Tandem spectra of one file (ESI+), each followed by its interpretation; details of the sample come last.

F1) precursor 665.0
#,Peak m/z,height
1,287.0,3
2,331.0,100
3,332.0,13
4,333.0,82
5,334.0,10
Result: Reads as inorganic or metal-containing ion. Confidence 0.80. Eluted at 4.8 min.

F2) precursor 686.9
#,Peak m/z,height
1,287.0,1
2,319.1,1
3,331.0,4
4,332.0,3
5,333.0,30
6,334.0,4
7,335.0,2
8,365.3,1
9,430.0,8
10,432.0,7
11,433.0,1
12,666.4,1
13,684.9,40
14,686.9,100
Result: Reads as inorganic or metal-containing ion. Confidence 0.80. Eluted at 4.8 min.

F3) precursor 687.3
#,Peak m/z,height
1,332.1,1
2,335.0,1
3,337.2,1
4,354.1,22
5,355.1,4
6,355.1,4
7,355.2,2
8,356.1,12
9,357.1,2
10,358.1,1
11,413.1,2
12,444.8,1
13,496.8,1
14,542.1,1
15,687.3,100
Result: Ion C40H36N6NaO4+, likely [M+Na]+ of C40H36N6O4; structure open. Likely class: Indoles and derivatives. Confidence 0.71. Eluted at 5.2 min.
Candidates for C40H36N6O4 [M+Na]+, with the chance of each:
- Asperflocin, O=C1NC(Cc2ccccc2)C(=O)N2C1CC1(C34CC5C(=O)NC(Cc6ccccc6)C(=O)N5C3Nc3ccccc34)c3ccccc3NC21, p=37%
- Cc1cccc2c1C1(C34CC5C(=O)NC(c6ccccc6)C(=O)N5C3Nc3cccc(C)c34)CC3C(=O)NC(c4ccccc4)C(=O)N3C1N2 (in silico), p=3%
- none of these, p=60%

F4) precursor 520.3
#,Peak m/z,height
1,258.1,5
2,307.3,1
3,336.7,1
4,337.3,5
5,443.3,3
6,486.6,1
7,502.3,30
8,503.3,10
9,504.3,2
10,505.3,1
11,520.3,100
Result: Tentative composition C26H51NO7P+. Confidence 0.74. Eluted at 6.5 min.

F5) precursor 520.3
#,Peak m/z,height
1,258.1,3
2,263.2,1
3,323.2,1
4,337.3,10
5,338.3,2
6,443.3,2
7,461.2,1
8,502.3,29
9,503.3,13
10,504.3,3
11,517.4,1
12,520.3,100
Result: Tentatively the lipid LPC 18:2 (C26H50NO7P, [M+H]+). Confidence 0.57. Eluted at 6.5 min.

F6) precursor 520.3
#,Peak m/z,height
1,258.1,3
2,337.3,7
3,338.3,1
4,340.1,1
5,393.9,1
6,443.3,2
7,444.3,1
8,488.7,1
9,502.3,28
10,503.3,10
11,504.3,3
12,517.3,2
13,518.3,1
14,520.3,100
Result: Tentative composition C26H51NO7P+. Confidence 0.64. Eluted at 6.5 min.

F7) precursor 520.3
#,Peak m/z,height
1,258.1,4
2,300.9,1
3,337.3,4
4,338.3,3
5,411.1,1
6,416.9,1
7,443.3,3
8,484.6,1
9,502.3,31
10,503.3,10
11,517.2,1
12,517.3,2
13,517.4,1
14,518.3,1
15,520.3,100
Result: Tentatively the lipid LPC 18:2 (C26H50NO7P, [M+H]+). Confidence 0.52. Eluted at 6.5 min.

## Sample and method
Source: Fungus (unidentified, possibly Aspergillus)
Setting: brine lake
